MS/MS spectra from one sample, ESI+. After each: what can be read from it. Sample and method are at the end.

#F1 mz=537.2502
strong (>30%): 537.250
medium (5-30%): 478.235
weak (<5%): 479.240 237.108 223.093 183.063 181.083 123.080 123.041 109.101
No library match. Formula: undetermined. Small ions: 109.101 C8H13+. Observed at 7.7 min.

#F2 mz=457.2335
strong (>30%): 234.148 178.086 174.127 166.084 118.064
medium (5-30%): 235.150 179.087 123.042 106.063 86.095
C25H33N2O6+; most likely C25H32N2O6 as [M+H]+. No structure assigned. Observed at 5.6 min.

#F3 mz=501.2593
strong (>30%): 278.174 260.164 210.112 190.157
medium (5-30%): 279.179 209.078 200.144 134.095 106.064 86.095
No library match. Formula: undetermined. Small ions: 134.095 C9H12N+, 106.064 C7H8N+, 86.095 C5H12N+. Observed at 5.2 min.

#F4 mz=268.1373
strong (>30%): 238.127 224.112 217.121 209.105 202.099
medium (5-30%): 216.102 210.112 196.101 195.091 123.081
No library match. Formula: undetermined. Observed at 8.8 min.

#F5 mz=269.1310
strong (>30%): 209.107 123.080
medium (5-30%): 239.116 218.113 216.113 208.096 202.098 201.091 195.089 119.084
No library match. Formula: undetermined. Small ions: 119.084 C9H11+. Observed at 7.7 min.

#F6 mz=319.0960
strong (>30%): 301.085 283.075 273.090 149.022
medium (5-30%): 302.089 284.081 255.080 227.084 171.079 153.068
Ion formula C20H15O4+; adduct and structure open. Observed at 5.5 min.

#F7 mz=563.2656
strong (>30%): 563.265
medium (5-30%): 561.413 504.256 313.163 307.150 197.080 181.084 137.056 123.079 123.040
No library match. Formula: undetermined. Observed at 8.3 min.

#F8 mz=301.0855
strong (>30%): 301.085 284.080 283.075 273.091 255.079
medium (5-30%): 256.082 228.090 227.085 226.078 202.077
Ion formula C20H13O3+; adduct and structure open. Observed at 5.5 min.

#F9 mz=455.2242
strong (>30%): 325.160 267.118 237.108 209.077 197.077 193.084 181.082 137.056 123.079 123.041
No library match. Tentative formulas, best first: C21H36NaO9+ (score 0.22, explains 87%). Observed at 8.8 min.

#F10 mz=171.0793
strong (>30%): 153.069 [C12H9+ (H2O lost)] 152.061 [C12H8+•]
medium (5-30%): 154.073 151.054 128.061 [C10H8+•] 123.079 85.062 79.054 [C6H7+ (C6H4O lost)] 78.998 77.037
C12H11O+; most likely C12H10O as [M+H]+. No structure assigned. (p = 0.84). Observed at 5.5 min.
Candidates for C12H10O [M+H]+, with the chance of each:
  Diphenyl ether, c1ccc(Oc2ccccc2)cc1: 14%
  4-Phenylphenol, Oc1ccc(-c2ccccc2)cc1: 7%
  none of these: 79%

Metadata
Source given for the study: Homo sapiens
Instrument: maXis
Study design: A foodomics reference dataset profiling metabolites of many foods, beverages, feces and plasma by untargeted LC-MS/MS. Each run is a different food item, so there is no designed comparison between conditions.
Sample: method: C18 RP-UHPLC, positive polarity, Bruker maXis Impact; extract: ethanol
Dataset: CIAO C18-LC-MS/MS Positive Polarity
Repository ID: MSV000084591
